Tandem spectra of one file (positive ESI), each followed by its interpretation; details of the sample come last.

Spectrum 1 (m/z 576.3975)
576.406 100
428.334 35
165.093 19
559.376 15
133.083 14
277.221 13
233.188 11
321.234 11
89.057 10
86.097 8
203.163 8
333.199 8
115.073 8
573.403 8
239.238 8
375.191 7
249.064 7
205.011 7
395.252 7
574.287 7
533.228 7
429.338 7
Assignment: Fragments with one fitting formula: 86.097 C5H12N+. Possible markers: 86.097 (leucine or isoleucine immonium). No confident formula. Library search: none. Retention 372 s.

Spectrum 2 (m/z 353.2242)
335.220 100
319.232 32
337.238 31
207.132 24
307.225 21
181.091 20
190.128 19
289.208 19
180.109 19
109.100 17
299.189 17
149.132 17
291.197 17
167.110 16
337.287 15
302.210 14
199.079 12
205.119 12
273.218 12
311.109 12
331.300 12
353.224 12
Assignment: Ion formula probably C22H29N2O2+. A better scan would help confirm this. Some main peaks are unassigned, so the spectrum may be mixed. Retention 328 s.

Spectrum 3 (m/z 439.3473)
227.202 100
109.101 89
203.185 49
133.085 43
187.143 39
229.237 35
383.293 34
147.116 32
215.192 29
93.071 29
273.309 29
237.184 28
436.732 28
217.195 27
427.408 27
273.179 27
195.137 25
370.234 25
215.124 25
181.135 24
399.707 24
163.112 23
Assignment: Fragments with one fitting formula: 93.071 C7H9+. No confident formula. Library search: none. Retention 376 s.

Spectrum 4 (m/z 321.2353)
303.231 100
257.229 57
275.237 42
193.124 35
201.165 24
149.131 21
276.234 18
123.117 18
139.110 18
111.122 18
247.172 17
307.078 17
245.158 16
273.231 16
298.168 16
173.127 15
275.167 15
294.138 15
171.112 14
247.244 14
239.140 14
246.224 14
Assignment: Ion formula probably C20H31O3+. The selected precursor is its M+2 isotope peak. Retention 378 s.

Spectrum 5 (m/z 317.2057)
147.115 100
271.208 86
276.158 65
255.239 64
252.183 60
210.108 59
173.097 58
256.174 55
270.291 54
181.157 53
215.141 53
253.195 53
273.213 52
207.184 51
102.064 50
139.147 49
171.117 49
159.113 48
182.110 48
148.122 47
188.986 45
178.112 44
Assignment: Neutral losses: CO2 to 273.213. Fragments with one fitting formula: 139.147 C10H19+. No confident formula. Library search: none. Retention 331 s.

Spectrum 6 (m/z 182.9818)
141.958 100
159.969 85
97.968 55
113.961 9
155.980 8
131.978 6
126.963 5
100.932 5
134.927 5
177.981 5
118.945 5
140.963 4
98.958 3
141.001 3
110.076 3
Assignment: Likely inorganic or metal-containing ion. (p = 0.80). Retention 407 s.

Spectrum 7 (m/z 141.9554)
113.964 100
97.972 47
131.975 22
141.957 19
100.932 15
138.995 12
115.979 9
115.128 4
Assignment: Likely inorganic or metal-containing ion. (p = 0.80). Retention 408 s.

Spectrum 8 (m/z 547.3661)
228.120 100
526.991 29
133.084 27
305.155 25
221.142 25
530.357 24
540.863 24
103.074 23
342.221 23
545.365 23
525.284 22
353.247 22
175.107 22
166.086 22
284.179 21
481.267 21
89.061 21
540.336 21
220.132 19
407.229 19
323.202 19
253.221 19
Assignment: Ion formula probably C22H47N10O6+. The call may need more than this one scan. (p = 0.52). Retention 355 s.
Possible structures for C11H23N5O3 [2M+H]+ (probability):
  Valylarginine, CC(C)C(N)C(=O)NC(CCCNC(=N)N)C(=O)O: 17%
  not listed: 83%

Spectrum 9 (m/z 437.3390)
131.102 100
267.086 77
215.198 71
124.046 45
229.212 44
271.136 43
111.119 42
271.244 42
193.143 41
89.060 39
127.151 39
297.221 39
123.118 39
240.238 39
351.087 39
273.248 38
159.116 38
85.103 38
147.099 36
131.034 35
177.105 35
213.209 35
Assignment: Fragments with one fitting formula: 123.118 C9H15+, 89.060 C4H9O2+. Possible markers: 89.060 (polyethylene glycol unit). No confident formula. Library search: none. Retention 354 s.

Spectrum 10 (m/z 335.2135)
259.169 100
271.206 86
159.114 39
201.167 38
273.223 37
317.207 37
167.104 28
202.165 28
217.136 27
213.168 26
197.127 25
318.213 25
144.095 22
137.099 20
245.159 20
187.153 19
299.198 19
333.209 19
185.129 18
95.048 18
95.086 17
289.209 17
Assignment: Neutral losses: CH2O2 to 289.209. Fragments with one fitting formula: 95.086 C7H11+. No confident formula. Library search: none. Retention 335 s.

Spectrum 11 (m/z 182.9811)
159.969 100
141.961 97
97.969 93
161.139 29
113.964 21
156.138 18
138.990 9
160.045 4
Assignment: Likely inorganic or metal-containing ion. (p = 0.80). Retention 333 s.

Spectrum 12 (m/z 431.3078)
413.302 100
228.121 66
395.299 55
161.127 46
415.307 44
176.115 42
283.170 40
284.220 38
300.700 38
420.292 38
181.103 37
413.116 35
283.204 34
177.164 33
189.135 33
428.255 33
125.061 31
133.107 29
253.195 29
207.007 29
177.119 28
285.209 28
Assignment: Fragments with one fitting formula: 125.061 C7H9O2+. No confident formula. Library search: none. Retention 337 s.

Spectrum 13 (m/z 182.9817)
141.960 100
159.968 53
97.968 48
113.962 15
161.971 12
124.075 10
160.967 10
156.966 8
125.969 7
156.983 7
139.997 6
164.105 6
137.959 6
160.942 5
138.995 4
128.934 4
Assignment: Likely inorganic or metal-containing ion. (p = 0.80). Retention 410 s.

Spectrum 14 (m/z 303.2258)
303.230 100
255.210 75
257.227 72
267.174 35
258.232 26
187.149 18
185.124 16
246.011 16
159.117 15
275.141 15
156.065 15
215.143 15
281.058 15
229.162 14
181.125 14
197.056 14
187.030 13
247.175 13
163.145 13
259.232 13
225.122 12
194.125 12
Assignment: Ion formula probably C20H29O2+. The selected precursor is its M+2 isotope peak. Retention 339 s.

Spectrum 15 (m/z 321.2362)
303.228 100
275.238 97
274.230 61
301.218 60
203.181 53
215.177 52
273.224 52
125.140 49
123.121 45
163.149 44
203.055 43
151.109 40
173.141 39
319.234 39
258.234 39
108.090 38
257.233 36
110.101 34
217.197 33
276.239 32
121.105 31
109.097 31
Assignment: Neutral losses: H2O to 303.228. Ion formula probably C20H31O3+. The selected precursor is its M+2 isotope peak. Retention 374 s.

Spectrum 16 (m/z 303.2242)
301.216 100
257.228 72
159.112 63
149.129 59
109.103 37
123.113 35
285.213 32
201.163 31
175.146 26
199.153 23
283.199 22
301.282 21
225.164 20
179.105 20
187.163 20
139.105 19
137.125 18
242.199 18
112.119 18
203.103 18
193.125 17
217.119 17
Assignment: Neutral losses: H2O to 285.213. Ion formula probably C20H29O2+. The selected precursor is its M+2 isotope peak. Retention 356 s.

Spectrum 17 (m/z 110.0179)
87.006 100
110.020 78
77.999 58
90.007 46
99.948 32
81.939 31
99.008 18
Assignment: No confident formula. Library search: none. Retention 348 s.

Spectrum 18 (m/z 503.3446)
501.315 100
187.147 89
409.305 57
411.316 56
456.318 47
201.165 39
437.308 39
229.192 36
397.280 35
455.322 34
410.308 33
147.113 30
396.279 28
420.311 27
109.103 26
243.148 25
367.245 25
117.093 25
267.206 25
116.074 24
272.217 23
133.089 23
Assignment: Fragments with one fitting formula: 109.103 C8H13+. No confident formula. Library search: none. Retention 352 s.

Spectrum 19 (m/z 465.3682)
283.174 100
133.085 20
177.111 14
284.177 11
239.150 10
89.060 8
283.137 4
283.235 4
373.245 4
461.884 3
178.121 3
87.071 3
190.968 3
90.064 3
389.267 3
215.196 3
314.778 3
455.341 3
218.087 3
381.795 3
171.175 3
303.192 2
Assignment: Fragments with one fitting formula: 89.060 C4H9O2+. Candidate ion formulas, none certain: C27H49N2O4+ 0.27. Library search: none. Retention 417 s.

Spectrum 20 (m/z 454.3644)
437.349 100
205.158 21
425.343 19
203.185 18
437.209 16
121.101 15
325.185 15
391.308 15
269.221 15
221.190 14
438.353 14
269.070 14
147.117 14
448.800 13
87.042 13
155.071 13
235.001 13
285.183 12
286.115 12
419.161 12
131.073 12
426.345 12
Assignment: Fragments with one fitting formula: 87.042 C4H7O2+. No confident formula. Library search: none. Retention 355 s.

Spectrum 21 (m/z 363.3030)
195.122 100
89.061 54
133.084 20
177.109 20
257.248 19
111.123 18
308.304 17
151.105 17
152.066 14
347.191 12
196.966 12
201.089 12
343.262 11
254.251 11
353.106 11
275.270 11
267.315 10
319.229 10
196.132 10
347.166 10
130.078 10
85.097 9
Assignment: Fragments with one fitting formula: 89.061 C4H9O2+. Possible markers: 89.061 (polyethylene glycol unit). No confident formula. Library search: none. Retention 404 s.

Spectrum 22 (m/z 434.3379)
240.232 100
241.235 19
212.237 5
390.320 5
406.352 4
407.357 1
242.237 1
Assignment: Candidate ion formulas, none certain: C25H44N3O3+ 0.27; C30H44NO+ 0.18. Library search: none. Retention 362 s.

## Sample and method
Sample origin: Homo sapiens
Mass spectrometer: maXis
Study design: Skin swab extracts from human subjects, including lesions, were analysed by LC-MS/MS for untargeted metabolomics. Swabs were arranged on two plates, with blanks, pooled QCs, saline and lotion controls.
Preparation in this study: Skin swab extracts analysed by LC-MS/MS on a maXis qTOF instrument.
Sample metadata: material: skin swab extract
Study: skin swabs
Accession: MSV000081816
